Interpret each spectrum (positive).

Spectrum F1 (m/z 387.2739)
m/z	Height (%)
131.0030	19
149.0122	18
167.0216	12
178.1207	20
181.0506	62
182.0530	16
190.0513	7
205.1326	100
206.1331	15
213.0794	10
The ion is C20H36N4NaO2+. A better scan would help confirm this. (p = 0.96). RT = 249 s.
Peaks:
  178.1207 = C9H17NNaO+
  205.1326 = C10H18N2NaO+

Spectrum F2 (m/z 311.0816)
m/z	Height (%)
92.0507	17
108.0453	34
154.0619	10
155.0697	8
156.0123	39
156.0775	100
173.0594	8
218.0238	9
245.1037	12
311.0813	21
[M+H]+ of C12H14N4O4S, probably Sulfadimethoxine, COc1cc(NS(=O)(=O)c2ccc(N)cc2)nc(OC)n1. Class: Benzene and substituted derivatives. (p = 0.79). RT = 261 s.
Peaks:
  92.0507 = C6H6N+
  108.0453 = C6H6NO+
  154.0619 = C6H8N3O2+
  156.0123 = C6H6NO2S+
  156.0775 = C6H10N3O2+
  218.0238 = C6H8N3O4S+
  245.1037 = C12H13N4O2+
  311.0813 = precursor
Structure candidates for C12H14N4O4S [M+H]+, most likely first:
  0.79 Sulfadimethoxine, COc1cc(NS(=O)(=O)c2ccc(N)cc2)nc(OC)n1
  0.09 sulphamoprine, COc1cc(OC)nc(NS(=O)(=O)c2ccc(N)cc2)n1
  0.05 Sulfadoxine, COc1ncnc(NS(=O)(=O)c2ccc(N)cc2)c1OC
  0.07 other

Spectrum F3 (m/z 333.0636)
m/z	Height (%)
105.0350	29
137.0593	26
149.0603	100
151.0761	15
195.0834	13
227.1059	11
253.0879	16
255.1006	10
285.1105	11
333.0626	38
[M+Na]+ of C12H14N4O4S; a weak lead is Sulfadimethoxine, COc1cc(NS(=O)(=O)c2ccc(N)cc2)nc(OC)n1 or something close to it. This ion alone may not settle the call. (p = 0.67). RT = 262 s.
Peaks:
  105.0350 = C7H5O+
  137.0593 = C6H7N3O+•
  149.0603 = C9H9O2+
  151.0761 = C9H11O2+
  195.0834 = C9H13N3S+•
  255.1006 = C12H14N3NaO2+•
  333.0626 = precursor

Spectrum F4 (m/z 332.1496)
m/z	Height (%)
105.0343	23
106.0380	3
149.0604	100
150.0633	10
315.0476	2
Tentatively Diethylene glycol dibenzoate, O=C(OCCOCCOC(=O)c1ccccc1)c1ccccc1 (C18H18O5, [M+NH4]+). (p = 0.51). RT = 303 s.
Peaks:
  105.0343 = C7H5O+
  149.0604 = C9H9O2+
Structure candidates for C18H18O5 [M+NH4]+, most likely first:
  0.51 Diethylene glycol dibenzoate, O=C(OCCOCCOC(=O)c1ccccc1)c1ccccc1
  0.49 other

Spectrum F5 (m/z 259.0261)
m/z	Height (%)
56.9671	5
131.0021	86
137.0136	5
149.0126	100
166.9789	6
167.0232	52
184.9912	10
Likely metal adduct ion. (p = 0.82). RT = 312 s

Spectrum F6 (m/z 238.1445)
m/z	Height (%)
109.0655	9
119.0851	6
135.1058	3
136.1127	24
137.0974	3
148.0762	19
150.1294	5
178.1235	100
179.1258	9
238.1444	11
Ion C13H20NO3+, likely [M+H]+ of C13H19NO3; structure open. (p = 0.86). RT = 330 s.
Peaks:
  109.0655 = C7H9O+
  136.1127 = C9H14N+
  148.0762 = C9H10NO+
  150.1294 = C10H16N+
  178.1235 = C11H16NO+
  238.1444 = precursor

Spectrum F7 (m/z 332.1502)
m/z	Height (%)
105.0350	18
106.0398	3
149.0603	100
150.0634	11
Tentatively Diethylene glycol dibenzoate, O=C(OCCOCCOC(=O)c1ccccc1)c1ccccc1 (C18H18O5, [M+NH4]+). Class: Benzene and substituted derivatives. (p = 0.51). RT = 334 s.
Peaks:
  105.0350 = C7H5O+
  149.0603 = C9H9O2+
Structure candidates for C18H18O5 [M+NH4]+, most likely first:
  0.51 Diethylene glycol dibenzoate, O=C(OCCOCCOC(=O)c1ccccc1)c1ccccc1
  0.49 other

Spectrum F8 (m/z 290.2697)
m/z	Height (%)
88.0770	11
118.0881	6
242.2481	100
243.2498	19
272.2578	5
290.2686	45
Ion C16H36NO3+, likely [M+H]+ of C16H35NO3; structure open. Class: Organonitrogen compounds. (p = 0.81). RT = 350 s.
Peaks:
  88.0770 = C4H10NO+
  242.2481 = C15H32NO+
  290.2686 = precursor
Structure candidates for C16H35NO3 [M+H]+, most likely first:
  0.46 N,N-bis(2-hydroxyethyl)dodecan-1-amine oxide, CCCCCCCCCCCC[N+]([O-])(CCO)CCO
  0.54 other

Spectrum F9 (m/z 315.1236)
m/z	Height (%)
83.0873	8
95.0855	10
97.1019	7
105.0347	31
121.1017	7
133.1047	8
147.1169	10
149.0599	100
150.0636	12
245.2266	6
[M+H]+ of C18H18O5; a weak lead is Diethylene glycol dibenzoate, O=C(OCCOCCOC(=O)c1ccccc1)c1ccccc1 or something close to it. (p = 0.61). RT = 368 s.
Peaks:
  95.0855 = C7H11+
  97.1019 = C7H13+
  105.0347 = C7H5O+
  121.1017 = C9H13+
  147.1169 = C11H15+
  149.0599 = C9H9O2+
Structure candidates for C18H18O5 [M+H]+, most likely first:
  0.47 Diethylene glycol dibenzoate, O=C(OCCOCCOC(=O)c1ccccc1)c1ccccc1
  0.53 other

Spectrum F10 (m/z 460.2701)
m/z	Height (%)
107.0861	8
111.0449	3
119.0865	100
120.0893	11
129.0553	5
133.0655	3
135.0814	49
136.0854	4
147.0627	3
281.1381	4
Ion formula probably C26H38NO6+. A better scan would help confirm this. (p = 0.78). RT = 379 s.
Peaks:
  107.0861 = C8H11+
  119.0865 = C9H11+
  129.0553 = C6H9O3+
  135.0814 = C9H11O+

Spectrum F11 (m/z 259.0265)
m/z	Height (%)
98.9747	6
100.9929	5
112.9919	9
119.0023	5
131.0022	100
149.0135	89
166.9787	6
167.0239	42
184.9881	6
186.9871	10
Likely metal adduct ion. (p = 0.82). RT = 384 s

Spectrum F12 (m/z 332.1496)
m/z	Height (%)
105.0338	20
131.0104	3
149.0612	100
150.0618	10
Tentatively Diethylene glycol dibenzoate, O=C(OCCOCCOC(=O)c1ccccc1)c1ccccc1 (C18H18O5, [M+NH4]+). (p = 0.51). RT = 390 s.
Peaks:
  105.0338 = C7H5O+
  149.0612 = C9H9O2+
Structure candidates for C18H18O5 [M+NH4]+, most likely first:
  0.51 Diethylene glycol dibenzoate, O=C(OCCOCCOC(=O)c1ccccc1)c1ccccc1
  0.49 other

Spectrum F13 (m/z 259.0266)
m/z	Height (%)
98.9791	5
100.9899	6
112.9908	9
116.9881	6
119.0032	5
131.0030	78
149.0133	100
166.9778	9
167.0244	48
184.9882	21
Likely metal adduct ion. (p = 0.82). RT = 416 s

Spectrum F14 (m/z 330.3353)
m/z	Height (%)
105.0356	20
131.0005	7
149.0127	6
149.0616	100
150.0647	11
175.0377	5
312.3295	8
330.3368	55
Ion formula probably C20H44NO2+. A better scan would help confirm this. Some main peaks are unassigned, so the spectrum may be mixed. RT = 427 s

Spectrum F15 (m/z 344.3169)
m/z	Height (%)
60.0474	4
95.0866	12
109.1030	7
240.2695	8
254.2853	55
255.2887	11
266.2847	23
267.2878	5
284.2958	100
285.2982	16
Tentatively the lipid Cer 20:0;O2 (C20H41NO3, [M+H]+). (p = 0.62). RT = 437 s.
Peaks:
  95.0866 = C7H11+
  240.2695 = C16H34N+
  254.2853 = C17H36N+
  266.2847 = C18H36N+
  284.2958 = C18H38NO+

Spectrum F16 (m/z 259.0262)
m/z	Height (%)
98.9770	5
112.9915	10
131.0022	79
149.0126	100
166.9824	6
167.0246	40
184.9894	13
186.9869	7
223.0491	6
Likely metal adduct ion. (p = 0.82). RT = 448 s

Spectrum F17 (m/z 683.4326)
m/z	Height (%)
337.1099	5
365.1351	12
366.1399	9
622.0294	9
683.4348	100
Ion formula probably C35H64NaO11+. This ion alone may not settle the call. RT = 458 s

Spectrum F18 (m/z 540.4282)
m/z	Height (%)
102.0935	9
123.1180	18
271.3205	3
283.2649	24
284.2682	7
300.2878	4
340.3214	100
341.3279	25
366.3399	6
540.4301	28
Ion C31H58NO6+, likely [M+H]+ of C31H57NO6; structure open. (p = 0.81). RT = 477 s.
Peaks:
  123.1180 = C9H15+
  283.2649 = C18H35O2+
  340.3214 = C21H42NO2+
  366.3399 = C23H44NO2+
  540.4301 = precursor
Structure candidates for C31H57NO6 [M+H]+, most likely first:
  0.23 CCCCCCCCCCCCCCCC(=O)OCCN1C(C)(C)CC(OC(=O)CCC(=O)O)CC1(C)C (in silico)
  0.77 other

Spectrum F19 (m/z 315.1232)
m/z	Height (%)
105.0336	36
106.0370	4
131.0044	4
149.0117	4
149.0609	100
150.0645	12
[M+H]+ of C18H18O5; probably Diethylene glycol dibenzoate, O=C(OCCOCCOC(=O)c1ccccc1)c1ccccc1 or a near isomer. (p = 0.89). RT = 478 s.
Peaks:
  105.0336 = C7H5O+
  149.0609 = C9H9O2+
Structure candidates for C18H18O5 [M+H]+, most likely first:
  0.42 Diethylene glycol dibenzoate, O=C(OCCOCCOC(=O)c1ccccc1)c1ccccc1
  0.58 other

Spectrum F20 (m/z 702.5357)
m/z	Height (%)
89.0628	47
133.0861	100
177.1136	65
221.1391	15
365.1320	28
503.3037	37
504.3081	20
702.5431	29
Ion formula probably C35H76NO12+. (p = 0.63). RT = 485 s.
Peaks:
  133.0861 = C6H13O3+
  177.1136 = C8H17O4+
  221.1391 = C10H21O5+
  702.5431 = precursor
Structure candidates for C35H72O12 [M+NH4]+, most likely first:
  0.26 CCCCCCCCCCCCCOCCOCCOCCOCCOCCOCCOCCOCCOCCOCCOCCO
  0.04 CCCCCCCCCCCC(C)OCCOCCOCCOCCOCCOCCOCCOCCOCCOCCOCCO (in silico)
  0.70 other

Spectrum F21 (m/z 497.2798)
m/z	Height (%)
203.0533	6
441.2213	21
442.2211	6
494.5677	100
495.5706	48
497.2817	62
The ion is C28H43NaO4P+. This ion alone may not settle the call. Some main peaks are unassigned, so the spectrum may be mixed. RT = 501 s

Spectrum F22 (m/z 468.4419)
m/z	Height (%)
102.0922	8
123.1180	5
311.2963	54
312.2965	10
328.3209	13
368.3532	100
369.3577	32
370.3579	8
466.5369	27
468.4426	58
[M+H]+ of C29H57NO3; a weak lead is CCCCCCCCCCCCCCCCCC(=O)OCCN1C(C)(C)CC(O)CC1(C)C or something close to it. (p = 0.62). RT = 511 s.
Peaks:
  102.0922 = C5H12NO+
  123.1180 = C9H15+
  311.2963 = C20H39O2+
  328.3209 = C20H42NO2+
  368.3532 = C23H46NO2+
  468.4426 = precursor
Structure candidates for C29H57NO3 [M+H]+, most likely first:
  0.62 CCCCCCCCCCCCCCCCCC(=O)OCCN1C(C)(C)CC(O)CC1(C)C
  0.38 other

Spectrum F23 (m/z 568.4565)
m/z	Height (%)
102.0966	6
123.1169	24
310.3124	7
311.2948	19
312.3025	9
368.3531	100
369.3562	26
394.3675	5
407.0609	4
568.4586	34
Ion C33H62NO6+, likely [M+H]+ of C33H61NO6; structure open. (p = 0.85). RT = 516 s.
Peaks:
  123.1169 = C9H15+
  310.3124 = C20H40NO+
  311.2948 = C20H39O2+
  368.3531 = C23H46NO2+
  568.4586 = precursor
Structure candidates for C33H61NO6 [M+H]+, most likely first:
  0.21 CCCCCCCCCCCCCCCCCC(=O)OCCN1C(C)(C)CC(OC(=O)CCC(=O)O)CC1(C)C (in silico)
  0.79 other

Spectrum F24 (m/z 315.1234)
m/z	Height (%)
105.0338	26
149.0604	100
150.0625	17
[M+H]+ of C18H18O5; probably Diethylene glycol dibenzoate, O=C(OCCOCCOC(=O)c1ccccc1)c1ccccc1 or a near isomer. (p = 0.89). RT = 524 s.
Peaks:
  105.0338 = C7H5O+
  149.0604 = C9H9O2+
Structure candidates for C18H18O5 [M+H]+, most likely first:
  0.42 Diethylene glycol dibenzoate, O=C(OCCOCCOC(=O)c1ccccc1)c1ccccc1
  0.58 other

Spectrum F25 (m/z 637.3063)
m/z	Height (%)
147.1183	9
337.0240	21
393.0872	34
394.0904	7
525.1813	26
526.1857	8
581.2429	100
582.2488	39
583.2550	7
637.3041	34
Ion formula probably C33H51O8P2+. (p = 0.58). RT = 529 s.
Peaks:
  147.1183 = C11H15+
  393.0872 = C15H23O8P2+
  525.1813 = C25H35O8P2+
  581.2429 = C29H43O8P2+
  637.3041 = precursor
Structure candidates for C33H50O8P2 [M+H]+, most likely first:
  0.47 CC(C)(C)c1ccc(OP2(=O)OCC3(CO2)COP(=O)(Oc2ccc(C(C)(C)C)cc2C(C)(C)C)OC3)c(C(C)(C)C)c1
  0.53 other

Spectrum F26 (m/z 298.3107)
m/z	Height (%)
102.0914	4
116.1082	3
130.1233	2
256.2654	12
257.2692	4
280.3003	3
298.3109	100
Ion C19H40NO+, likely [M+H]+ of C19H39NO; structure open. (p = 0.97). RT = 556 s.
Peaks:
  102.0914 = C5H12NO+
  116.1082 = C6H14NO+
  130.1233 = C7H16NO+
  256.2654 = C16H34NO+
  280.3003 = C19H38N+
  298.3109 = precursor
Structure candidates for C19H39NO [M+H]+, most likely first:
  0.15 Hexadecanoic acid propylamide, CCCCCCCCCCCCCCCC(=O)NCCC
  0.09 Palmitoylisopropylamide, CCCCCCCCCCCCCCCC(=O)NC(C)C
  0.76 other

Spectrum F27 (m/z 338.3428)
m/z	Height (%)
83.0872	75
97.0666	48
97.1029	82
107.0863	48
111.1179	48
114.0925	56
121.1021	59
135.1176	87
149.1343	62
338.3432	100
Ion C22H44NO+, likely [M+H]+ of C22H43NO; structure open. Class: Fatty Acyls. (p = 0.96). RT = 586 s.
Peaks:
  107.0863 = C8H11+
  111.1179 = C8H15+
  114.0925 = C6H12NO+
  121.1021 = C9H13+
  135.1176 = C10H15+
  149.1343 = C11H17+
  338.3432 = precursor

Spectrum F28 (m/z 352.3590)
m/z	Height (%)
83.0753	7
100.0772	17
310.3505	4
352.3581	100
Ion formula probably C23H46NO+. (p = 0.51). RT = 592 s.
Peaks:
  100.0772 = C5H10NO+
  310.3505 = C21H44N+
  352.3581 = precursor

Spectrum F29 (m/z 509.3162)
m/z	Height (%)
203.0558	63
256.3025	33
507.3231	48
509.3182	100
The ion is C30H47NaO3P+. This ion alone may not settle the call. RT = 602 s

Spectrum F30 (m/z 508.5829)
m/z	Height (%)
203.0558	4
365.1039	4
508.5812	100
Ion formula probably C35H74N+. A better scan would help confirm this. RT = 614 s

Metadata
Source given for the study: food metagenome
Acquired on: maXis
Study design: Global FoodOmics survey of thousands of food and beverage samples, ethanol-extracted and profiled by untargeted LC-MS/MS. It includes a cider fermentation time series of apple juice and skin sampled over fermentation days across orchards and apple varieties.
Sample: method: C18 reverse phase, positive ESI, maXis Impact HD; material: beverage; extract: ethanol-water
Project: GFOP - Food - Plate1-26;28
Accession: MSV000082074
